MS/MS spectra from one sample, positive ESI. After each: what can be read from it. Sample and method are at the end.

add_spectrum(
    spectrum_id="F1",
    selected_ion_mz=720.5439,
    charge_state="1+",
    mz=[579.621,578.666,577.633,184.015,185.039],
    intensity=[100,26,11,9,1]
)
Best ion formula, uncertain: C39H77NO8P+. The selected precursor is its M+2 isotope peak. tR 56.0 min.

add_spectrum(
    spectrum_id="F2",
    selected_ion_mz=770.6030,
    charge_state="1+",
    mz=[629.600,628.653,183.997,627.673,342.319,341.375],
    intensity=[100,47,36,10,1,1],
    label=["C39H82O3P+","","","","",""]
)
Best ion formula, uncertain: C44H85NO7P+. Class: Glycerophospholipids. This scan alone may not settle the call. tR 56.7 min.

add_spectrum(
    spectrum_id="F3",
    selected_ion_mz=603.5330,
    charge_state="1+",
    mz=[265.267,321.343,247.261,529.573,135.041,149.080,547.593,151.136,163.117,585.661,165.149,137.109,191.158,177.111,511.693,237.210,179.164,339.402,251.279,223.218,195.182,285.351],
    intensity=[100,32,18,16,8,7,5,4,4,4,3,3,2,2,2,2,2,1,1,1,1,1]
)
Composition C39H71O4+; not identified further. This scan alone may not settle the call. Some main peaks are unassigned, so the spectrum may be mixed. tR 56.3 min.

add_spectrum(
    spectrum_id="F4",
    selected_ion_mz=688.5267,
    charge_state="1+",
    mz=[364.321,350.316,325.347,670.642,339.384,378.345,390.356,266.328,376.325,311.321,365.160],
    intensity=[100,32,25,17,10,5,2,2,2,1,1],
    label=["C23H42NO2+","","C22H45O+","","","","","","","",""]
)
Likely formula C38H74NO7P ([M+H]+, ion C38H75NO7P+). Class: Glycerophospholipids. This scan alone may not settle the call. tR 56.4 min.

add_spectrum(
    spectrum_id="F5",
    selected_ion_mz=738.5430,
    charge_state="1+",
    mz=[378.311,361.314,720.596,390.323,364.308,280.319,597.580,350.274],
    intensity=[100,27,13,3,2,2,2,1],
    label=["C24H42O3+•","","","","","","",""]
)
Composition C42H77NO7P+; not identified further. Class: Glycerophospholipids. This scan alone may not settle the call. tR 56.3 min.

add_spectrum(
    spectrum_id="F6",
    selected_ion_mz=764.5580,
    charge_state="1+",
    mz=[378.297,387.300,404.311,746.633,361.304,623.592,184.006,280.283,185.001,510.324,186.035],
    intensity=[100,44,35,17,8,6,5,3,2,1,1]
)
Composition C44H79NO7P+; not identified further. This scan alone may not settle the call. tR 57.0 min.

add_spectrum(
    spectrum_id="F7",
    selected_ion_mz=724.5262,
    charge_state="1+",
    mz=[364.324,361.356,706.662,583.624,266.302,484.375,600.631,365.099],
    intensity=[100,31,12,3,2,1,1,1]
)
Composition C41H75NO7P+; not identified further. Class: Glycerophospholipids. This scan alone may not settle the call. tR 55.9 min.

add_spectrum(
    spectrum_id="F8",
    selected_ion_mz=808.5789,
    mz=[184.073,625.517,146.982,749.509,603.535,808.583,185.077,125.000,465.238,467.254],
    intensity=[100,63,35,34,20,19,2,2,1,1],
    label=["","","C2H5NaO4P+","C41H75NaO8P+ loss of C3H9N","C39H71O4+","C44H84NNaO8P+ precursor","","","",""]
)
Best ion formula, uncertain: C44H84NNaO8P+. Class: Glycerophospholipids. This scan alone may not settle the call. tR 56.9 min.

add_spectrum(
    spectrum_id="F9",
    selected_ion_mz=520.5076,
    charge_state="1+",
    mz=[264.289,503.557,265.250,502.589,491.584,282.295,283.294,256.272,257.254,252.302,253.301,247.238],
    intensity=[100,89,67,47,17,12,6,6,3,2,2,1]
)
Composition C34H66NO2+; not identified further. This scan alone may not settle the call. Some main peaks are unassigned, so the spectrum may be mixed. tR 55.9 min.

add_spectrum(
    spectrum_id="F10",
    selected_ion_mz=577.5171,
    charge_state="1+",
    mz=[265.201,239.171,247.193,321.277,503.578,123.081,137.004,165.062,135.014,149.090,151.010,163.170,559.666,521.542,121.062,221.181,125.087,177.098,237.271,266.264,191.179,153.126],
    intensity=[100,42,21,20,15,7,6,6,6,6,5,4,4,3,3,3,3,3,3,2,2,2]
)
Composition C37H69O4+; not identified further. This scan alone may not settle the call. Some main peaks are unassigned, so the spectrum may be mixed. tR 55.9 min.

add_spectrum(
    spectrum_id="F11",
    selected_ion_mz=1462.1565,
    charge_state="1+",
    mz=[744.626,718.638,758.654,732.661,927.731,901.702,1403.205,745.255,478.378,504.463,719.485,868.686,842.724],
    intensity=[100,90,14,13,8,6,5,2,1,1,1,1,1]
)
Best ion formula, uncertain: C80H164N2NaO14P2+. This ion alone may not settle the call. Some main peaks are unassigned, so the spectrum may be mixed. tR 57.2 min.

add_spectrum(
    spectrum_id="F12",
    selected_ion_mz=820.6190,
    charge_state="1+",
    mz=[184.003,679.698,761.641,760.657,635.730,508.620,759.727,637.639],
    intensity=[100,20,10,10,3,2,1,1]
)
Best ion formula, uncertain: C48H87NO7P+. This scan alone may not settle the call. tR 56.8 min.

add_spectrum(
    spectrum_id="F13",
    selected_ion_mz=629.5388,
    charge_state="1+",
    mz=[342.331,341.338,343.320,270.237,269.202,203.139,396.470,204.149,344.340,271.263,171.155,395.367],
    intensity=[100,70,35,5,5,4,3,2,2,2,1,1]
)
Best ion formula, uncertain: C41H71O4+. The selected precursor is its M+2 isotope peak. tR 56.8 min.

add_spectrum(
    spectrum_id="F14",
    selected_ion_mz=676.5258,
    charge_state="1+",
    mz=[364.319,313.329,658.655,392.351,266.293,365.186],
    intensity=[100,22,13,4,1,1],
    label=["C23H42NO2+","","","","",""]
)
Probably PE O-32:1, C37H74NO7P, as [M+H]+. tR 57.4 min.

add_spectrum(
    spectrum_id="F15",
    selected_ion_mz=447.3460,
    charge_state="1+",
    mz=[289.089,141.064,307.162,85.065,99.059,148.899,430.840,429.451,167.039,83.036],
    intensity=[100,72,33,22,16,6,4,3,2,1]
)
Best ion formula, uncertain: C28H47O4+. This scan alone may not settle the call. Some main peaks are unassigned, so the spectrum may be mixed. tR 56.4 min.

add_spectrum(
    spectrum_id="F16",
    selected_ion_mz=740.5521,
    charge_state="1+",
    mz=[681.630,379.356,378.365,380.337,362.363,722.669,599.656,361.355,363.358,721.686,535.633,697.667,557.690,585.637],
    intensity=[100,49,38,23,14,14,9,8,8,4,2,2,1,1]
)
Best ion formula, uncertain: C40H80NNaO7P+. This scan alone may not settle the call. Some main peaks are unassigned, so the spectrum may be mixed. tR 56.9 min.

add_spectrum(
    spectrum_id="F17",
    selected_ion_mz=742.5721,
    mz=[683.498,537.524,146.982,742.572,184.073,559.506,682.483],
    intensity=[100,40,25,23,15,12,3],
    label=["C37H73NaO7P+ loss of C3H9N","C35H69O3+","C2H5NaO4P+","C40H82NNaO7P+ precursor","","",""]
)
Best ion formula, uncertain: C40H82NNaO7P+. Class: Glycerophospholipids. tR 57.3 min.

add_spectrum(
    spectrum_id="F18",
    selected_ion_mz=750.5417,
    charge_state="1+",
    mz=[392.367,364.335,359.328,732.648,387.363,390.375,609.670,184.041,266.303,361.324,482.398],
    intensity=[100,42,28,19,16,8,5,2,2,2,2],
    label=["","","","","C27H47O+","","","","","",""]
)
Composition C43H77NO7P+; not identified further. Class: Glycerophospholipids. This scan alone may not settle the call. tR 56.5 min.

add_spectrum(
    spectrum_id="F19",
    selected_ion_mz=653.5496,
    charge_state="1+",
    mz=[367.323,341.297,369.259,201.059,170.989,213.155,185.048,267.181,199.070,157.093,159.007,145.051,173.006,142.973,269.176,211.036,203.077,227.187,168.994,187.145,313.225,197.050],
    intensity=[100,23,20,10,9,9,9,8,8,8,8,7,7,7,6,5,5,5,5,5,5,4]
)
Composition C43H73O4+; not identified further. This scan alone may not settle the call. tR 57.0 min.

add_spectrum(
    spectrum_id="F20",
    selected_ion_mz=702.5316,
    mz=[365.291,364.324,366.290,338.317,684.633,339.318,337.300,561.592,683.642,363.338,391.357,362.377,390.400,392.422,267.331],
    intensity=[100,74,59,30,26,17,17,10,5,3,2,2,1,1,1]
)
Best ion formula, uncertain: C39H75NO7P+. The selected precursor is its M+2 isotope peak. tR 55.8 min.

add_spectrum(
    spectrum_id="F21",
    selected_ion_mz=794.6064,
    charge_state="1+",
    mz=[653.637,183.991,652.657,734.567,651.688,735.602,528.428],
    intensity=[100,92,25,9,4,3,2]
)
Best ion formula, uncertain: C46H85NO7P+. This scan alone may not settle the call. tR 56.5 min.

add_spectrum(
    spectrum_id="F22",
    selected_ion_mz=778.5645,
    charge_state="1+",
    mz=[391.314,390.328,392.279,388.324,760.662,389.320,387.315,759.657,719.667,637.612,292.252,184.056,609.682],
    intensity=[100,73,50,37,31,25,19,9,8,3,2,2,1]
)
A weak lead: PE O-40:7, C45H78NO7P, [M+H]+. The selected precursor is its M+2 isotope peak. tR 56.0 min.

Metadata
Organism: Homo sapiens
MS platform: LTQ Orbitrap Velos
Time: 0 hours
Method: lipidomics, positive mode
Treatment: MERS-CoV delta16 mutant infection
Material: Calu-3 2B4 cells
Data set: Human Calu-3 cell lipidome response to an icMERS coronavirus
